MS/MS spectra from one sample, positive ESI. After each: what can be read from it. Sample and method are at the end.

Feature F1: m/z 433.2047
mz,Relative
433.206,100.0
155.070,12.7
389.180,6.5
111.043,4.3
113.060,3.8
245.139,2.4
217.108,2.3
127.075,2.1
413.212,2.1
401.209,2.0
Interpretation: Ion C20H33O10+, likely [M+H]+ of C20H32O10; structure open. Observed at 242 s.
Peaks: 111.043: C6H7O2+; 113.060: C6H9O2+; 127.075: C7H11O2+; 155.070: C8H11O3+; 217.108: C10H17O5+; 245.139: C12H21O5+; 389.180: C18H29O9+; 433.206: C20H33O10+ precursor
Chance of each structure for C20H32O10 [M+H]+: 1,4,7,14,17,20-hexaoxacyclohexacosane-8,13,21,26-tetrone, O=C1CCCCC(=O)OCCOCCOC(=O)CCCCC(=O)OCCOCCO1 (0.49); not listed (0.51)

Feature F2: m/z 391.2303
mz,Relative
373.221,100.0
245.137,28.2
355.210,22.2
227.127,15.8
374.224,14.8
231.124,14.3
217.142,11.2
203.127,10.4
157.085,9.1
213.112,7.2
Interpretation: Best ion formula, uncertain: C19H35O8+. Observed at 232 s.
Peaks: 157.085: C8H13O3+; 203.127: C10H19O4+; 213.112: C11H17O4+; 217.142: C11H21O4+; 227.127: C12H19O4+; 231.124: C11H19O5+; 245.137: C12H21O5+; 355.210: C19H31O6+; 373.221: C19H33O7+

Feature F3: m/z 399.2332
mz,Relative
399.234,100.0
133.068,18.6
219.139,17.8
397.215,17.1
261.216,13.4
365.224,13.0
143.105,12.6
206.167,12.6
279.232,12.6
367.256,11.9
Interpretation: Composition C19H36NaO7+; not identified further. This ion alone may not settle the call. Observed at 236 s.

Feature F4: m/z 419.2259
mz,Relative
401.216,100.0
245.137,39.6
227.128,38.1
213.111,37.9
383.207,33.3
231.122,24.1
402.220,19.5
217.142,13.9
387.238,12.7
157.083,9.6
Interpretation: Best ion formula, uncertain: C20H35O9+. Observed at 244 s.
Peaks: 157.083: C8H13O3+; 213.111: C11H17O4+; 217.142: C11H21O4+; 227.128: C12H19O4+; 231.122: C11H19O5+; 245.137: C12H21O5+; 383.207: C20H31O7+; 401.216: C20H33O8+

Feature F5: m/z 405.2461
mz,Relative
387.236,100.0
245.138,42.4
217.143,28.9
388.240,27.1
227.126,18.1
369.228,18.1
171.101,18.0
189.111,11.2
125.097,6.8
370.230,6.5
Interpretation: Best ion formula, uncertain: C20H37O8+. Observed at 248 s.
Peaks: 125.097: C8H13O+; 171.101: C9H15O3+; 189.111: C9H17O4+; 217.143: C11H21O4+; 227.126: C12H19O4+; 245.138: C12H21O5+; 369.228: C20H33O6+; 387.236: C20H35O7+

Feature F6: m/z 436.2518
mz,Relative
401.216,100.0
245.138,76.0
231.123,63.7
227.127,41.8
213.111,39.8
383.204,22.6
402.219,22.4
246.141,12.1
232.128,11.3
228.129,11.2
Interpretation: Best ion formula, uncertain: C20H38NO9+. Observed at 240 s.
Peaks: 213.111: C11H17O4+; 227.127: C12H19O4+; 231.123: C11H19O5+; 245.138: C12H21O5+; 383.204: C20H31O7+; 401.216: C20H33O8+

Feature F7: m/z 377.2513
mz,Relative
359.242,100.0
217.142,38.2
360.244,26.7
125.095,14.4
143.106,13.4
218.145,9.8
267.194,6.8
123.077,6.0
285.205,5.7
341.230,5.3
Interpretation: Best ion formula, uncertain: C19H37O7+. Observed at 236 s.
Peaks: 125.095: C8H13O+; 143.106: C8H15O2+; 217.142: C11H21O4+; 267.194: C16H27O3+; 285.205: C16H29O4+; 341.230: C19H33O5+; 359.242: C19H35O6+

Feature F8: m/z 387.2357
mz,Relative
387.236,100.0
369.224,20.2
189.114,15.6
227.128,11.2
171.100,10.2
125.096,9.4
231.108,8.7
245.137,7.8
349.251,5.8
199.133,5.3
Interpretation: Composition C20H35O7+; not identified further. This ion alone may not settle the call. Observed at 247 s.

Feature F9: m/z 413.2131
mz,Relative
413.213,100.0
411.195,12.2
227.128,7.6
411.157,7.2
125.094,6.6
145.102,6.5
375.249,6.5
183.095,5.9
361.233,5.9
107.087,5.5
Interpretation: Composition C19H34NaO8+; not identified further. This ion alone may not settle the call. Observed at 233 s.

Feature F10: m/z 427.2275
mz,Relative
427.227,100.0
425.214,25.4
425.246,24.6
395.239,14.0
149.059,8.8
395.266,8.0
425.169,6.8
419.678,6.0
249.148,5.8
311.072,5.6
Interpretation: Best ion formula, uncertain: C20H36NaO8+. This ion alone may not settle the call. Observed at 248 s.

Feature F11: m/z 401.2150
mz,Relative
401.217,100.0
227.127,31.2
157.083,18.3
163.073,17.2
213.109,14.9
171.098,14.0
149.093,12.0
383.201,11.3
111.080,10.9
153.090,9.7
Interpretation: Best ion formula, uncertain: C20H33O8+. A better scan would help confirm this. Observed at 241 s.
Peaks: 111.080: C7H11O+; 153.090: C9H13O2+; 157.083: C8H13O3+; 163.073: C10H11O2+; 213.109: C11H17O4+; 227.127: C12H19O4+; 383.201: C20H31O7+; 401.217: C20H33O8+ precursor
Chance of each structure for C20H32O8 [M+H]+: (AA-BD)2 cylic, O=C1CCCCC(=O)OCCCCOC(=O)CCCCC(=O)OCCCCO1 (0.24); not listed (0.76)

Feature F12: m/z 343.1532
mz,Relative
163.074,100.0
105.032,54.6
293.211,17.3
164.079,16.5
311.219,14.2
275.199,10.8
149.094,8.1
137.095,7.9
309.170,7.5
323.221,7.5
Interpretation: Likely Di(propylene glycol) dibenzoate, CC(COCC(C)OC(=O)c1ccccc1)OC(=O)c1ccccc1 or a close isomer (C20H22O5, [M+H]+). Observed at 229 s.
Peaks: 105.032: C7H5O+; 137.095: C9H13O+; 149.094: C10H13O+; 163.074: C10H11O2+
Chance of each structure for C20H22O5 [M+H]+: Di(propylene glycol) dibenzoate, CC(COCC(C)OC(=O)c1ccccc1)OC(=O)c1ccccc1 (0.41); 2-(2-benzoyloxypropoxy)propyl benzoate, CC(COC(=O)c1ccccc1)OCC(C)OC(=O)c1ccccc1 (0.26); 3-(3-benzoyloxypropoxy)propyl benzoate, O=C(OCCCOCCCOC(=O)c1ccccc1)c1ccccc1 (0.10); not listed (0.23)

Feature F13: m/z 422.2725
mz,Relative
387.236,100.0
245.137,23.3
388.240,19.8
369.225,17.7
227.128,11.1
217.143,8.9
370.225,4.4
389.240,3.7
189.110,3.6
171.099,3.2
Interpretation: Best ion formula, uncertain: C20H40NO8+. Observed at 247 s.
Peaks: 217.143: C11H21O4+; 227.128: C12H19O4+; 245.137: C12H21O5+; 369.225: C20H33O6+; 387.236: C20H35O7+

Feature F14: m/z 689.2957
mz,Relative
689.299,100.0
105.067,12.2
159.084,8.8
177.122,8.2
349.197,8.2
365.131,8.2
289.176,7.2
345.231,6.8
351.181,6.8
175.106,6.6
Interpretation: Ion C30H50NaO16+, likely [M+Na]+ of C30H50O16; structure open. Likely class: Carboxylic acids and derivatives. This ion alone may not settle the call. Observed at 246 s.
Peaks: 177.122: C10H18NaO+; 351.181: C19H27O6+; 689.299: C30H50NaO16+ precursor

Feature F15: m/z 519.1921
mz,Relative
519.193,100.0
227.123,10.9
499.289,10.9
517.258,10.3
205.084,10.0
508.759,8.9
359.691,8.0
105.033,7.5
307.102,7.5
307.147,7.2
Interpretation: Best ion formula, uncertain: C23H32N2NaO10+. This ion alone may not settle the call. Observed at 237 s.
Peaks: 105.033: C7H5O+; 519.193: C23H32N2NaO10+ precursor

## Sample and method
Species: Homo sapiens
Mass spectrometer: maXis
Material: skin swab
Data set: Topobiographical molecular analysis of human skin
